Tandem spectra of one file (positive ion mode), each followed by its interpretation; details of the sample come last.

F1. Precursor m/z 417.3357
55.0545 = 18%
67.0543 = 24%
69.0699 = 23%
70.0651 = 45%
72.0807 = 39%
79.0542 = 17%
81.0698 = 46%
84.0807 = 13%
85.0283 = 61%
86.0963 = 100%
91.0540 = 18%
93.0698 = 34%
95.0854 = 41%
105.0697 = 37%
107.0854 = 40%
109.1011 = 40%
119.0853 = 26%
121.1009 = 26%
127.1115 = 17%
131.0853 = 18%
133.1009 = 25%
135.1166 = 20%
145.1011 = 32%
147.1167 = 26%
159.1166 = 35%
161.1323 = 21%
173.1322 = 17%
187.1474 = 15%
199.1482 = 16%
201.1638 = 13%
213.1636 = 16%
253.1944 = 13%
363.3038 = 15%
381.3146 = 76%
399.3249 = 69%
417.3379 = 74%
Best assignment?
Neutral losses: H2O to 399.3249, 2 H2O to 381.3146, 3 H2O to 363.3038. Fragments with one fitting formula: 173.1322 C13H17+, 161.1323 C12H17+, 159.1166 C12H15+, 147.1167 C11H15+, 145.1011 C11H13+, 135.1166 C10H15+, 133.1009 C10H13+, 131.0853 C10H11+, 127.1115 C8H15O+, 121.1009 C9H13+, 119.0853 C9H11+, 109.1011 C8H13+, 107.0854 C8H11+, 105.0697 C8H9+, 95.0854 C7H11+, 93.0698 C7H9+, 91.0540 C7H7+, 86.0963 C5H12N+, 85.0283 C4H5O2+, 84.0807 C5H10N+, 81.0698 C6H9+, 79.0542 C6H7+, 72.0807 C4H10N+, 70.0651 C4H8N+, 69.0699 C5H9+, 67.0543 C5H7+, 55.0545 C4H7+. Commonly read as 91.0540 (benzyl or tropylium), 86.0963 (leucine or isoleucine immonium), 70.0651 (proline immonium), though other structures fit. No formula scored well. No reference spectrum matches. RT = 2.8 min

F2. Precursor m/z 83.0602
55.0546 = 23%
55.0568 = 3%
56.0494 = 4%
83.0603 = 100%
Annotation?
Ion C4H7N2+, likely [M+H]+ of C4H6N2; structure open. RT = 2.8 min

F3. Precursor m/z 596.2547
55.0545 = 4%
81.0697 = 3%
95.0854 = 2%
96.0805 = 2%
105.0697 = 3%
119.0854 = 2%
120.0806 = 5% <C8H10N+>
121.0880 = 2%
124.0755 = 13% <C7H10NO+>
125.0790 = 3%
126.0218 = 14% <C2H8NO3S+>
138.0912 = 7% <C8H12NO+>
139.0948 = 2%
145.1010 = 2%
157.1008 = 3%
159.1167 = 2%
162.0912 = 2%
180.1016 = 100% <C10H14NO2+>
181.1051 = 41%
185.1321 = 2%
199.1476 = 3%
208.0633 = 3%
209.1323 = 4%
227.1424 = 3%
303.1698 = 21%
304.1730 = 22% <C18H26NOS+>
305.1849 = 3%
306.1883 = 3%
319.2415 = 3%
337.2518 = 8% <C24H33O+>
345.1788 = 2%
346.1835 = 3%
462.2665 = 20%
471.2670 = 2%
480.2749 = 3%
Best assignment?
Tentatively 3-Sulfocholyltaurine, CC(CCC(=O)NCCS(=O)(=O)O)C1CCC2C3C(O)CC4CC(OS(=O)(=O)O)CCC4(C)C3CC(O)C12C or a related isomer (C26H45NO10S2, [M+H]+). A better scan would help confirm this. RT = 2.9 min.
Possible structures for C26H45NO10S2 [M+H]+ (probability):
3-Sulfocholyltaurine, CC(CCC(=O)NCCS(=O)(=O)O)C1CCC2C3C(O)CC4CC(OS(=O)(=O)O)CCC4(C)C3CC(O)C12C (0.25)
CC(CCC(=O)NCCS(=O)(=O)O)C1CCC2C3C(OS(=O)(=O)O)CC4CC(O)CCC4(C)C3CC(O)C12C (0.10)
CC(CCC(=O)NCCS(=O)(=O)O)C1CCC2C3C(OS(=O)(=O)O)C(O)C4CC(O)CCC4(C)C3CCC12C (0.03)
other (0.62)

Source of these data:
Source: Mus musculus
Acquired on: Q Exactive
Treatment: uninfected control
Material: cecum tissue
Method: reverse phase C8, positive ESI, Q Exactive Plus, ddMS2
Health: healthy
Time: 89 days post infection
Dataset: Mice GIMap Large-Intestine Positive
MassIVE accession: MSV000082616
